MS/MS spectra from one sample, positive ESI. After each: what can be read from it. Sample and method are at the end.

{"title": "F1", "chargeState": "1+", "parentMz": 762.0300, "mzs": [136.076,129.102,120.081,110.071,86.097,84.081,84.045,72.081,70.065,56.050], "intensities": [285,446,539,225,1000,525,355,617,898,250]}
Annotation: By mass alone: 136.076 C8H10NO+, 129.102 C6H13N2O+, 120.081 C8H10N+, 110.071 C5H8N3+, 86.097 C5H12N+, 84.081 C5H10N+, 84.045 C4H6NO+, 72.081 C4H10N+, 70.065 C4H8N+, 56.050 C3H6N+. Possible markers: 136.076 (tyrosine immonium), 120.081 (phenylalanine immonium), 110.071 (histidine immonium). No formula scored well. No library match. Retention time: 5.6 min.

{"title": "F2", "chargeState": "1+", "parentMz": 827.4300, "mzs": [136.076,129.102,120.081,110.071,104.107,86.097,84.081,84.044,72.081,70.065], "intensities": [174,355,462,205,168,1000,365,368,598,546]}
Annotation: By mass alone: 136.076 C8H10NO+, 129.102 C6H13N2O+, 120.081 C8H10N+, 110.071 C5H8N3+, 104.107 C5H14NO+, 86.097 C5H12N+, 84.081 C5H10N+, 84.044 C4H6NO+, 72.081 C4H10N+, 70.065 C4H8N+. Possible markers: 136.076 (tyrosine immonium), 120.081 (phenylalanine immonium), 110.071 (histidine immonium). No formula scored well. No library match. Retention time: 5.8 min.

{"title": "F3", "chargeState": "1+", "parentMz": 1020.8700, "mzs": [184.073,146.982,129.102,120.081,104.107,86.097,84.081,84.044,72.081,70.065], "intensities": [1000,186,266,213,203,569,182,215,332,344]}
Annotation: By mass alone: 120.081 C8H10N+, 104.107 C5H14NO+, 86.097 C5H12N+, 84.081 C5H10N+, 84.044 C4H6NO+, 72.081 C4H10N+, 70.065 C4H8N+. Possible markers: 120.081 (phenylalanine immonium), 104.107 (choline), 84.081 (lysine or pipecolate immonium). No formula scored well. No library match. Retention time: 5.8 min.

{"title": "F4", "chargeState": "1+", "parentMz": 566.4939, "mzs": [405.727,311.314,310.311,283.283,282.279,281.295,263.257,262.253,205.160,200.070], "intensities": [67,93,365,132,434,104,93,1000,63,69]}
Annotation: Candidate ion formulas, none certain: C38H64NO2+ 0.76. The first would be C38H63NO2 as [M+H]+. Under C38H64NO2+: assigned ions: 310.311 C20H40NO+, 282.279 C18H36NO+, 262.253 C18H32N+, 205.160 C14H21O+, 200.070 C12H10NO2+. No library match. Retention time: 9.5 min.

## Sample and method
Organism: Mus musculus
Acquired on: Q Exactive
This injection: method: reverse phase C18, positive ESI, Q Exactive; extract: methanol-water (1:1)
Project: ABX 3D Mouse Plates 1-16
Tags: 3DMouse
